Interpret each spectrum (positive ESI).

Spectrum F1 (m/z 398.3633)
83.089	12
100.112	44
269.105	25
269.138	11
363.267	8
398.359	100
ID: The ion is C24H48NO3+. Observed at 0.9 min.

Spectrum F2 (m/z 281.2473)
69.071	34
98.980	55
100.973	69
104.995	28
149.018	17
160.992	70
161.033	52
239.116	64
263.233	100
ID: Ion formula probably C18H33O2+. Observed at 1.0 min.

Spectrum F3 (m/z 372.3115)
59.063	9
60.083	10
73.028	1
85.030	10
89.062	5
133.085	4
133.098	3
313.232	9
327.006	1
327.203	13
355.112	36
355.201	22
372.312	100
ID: Ion formula probably C21H42NO4+. This spectrum alone may not be enough to confirm it. Observed at 1.0 min.

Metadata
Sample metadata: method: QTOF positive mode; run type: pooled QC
Data set: Metabolomics Workbench ST000777 - GNPS - Metabolic Adaptations to Chronic and Acute Exercise in Overweight Adults (ATX-Study) preliminary data
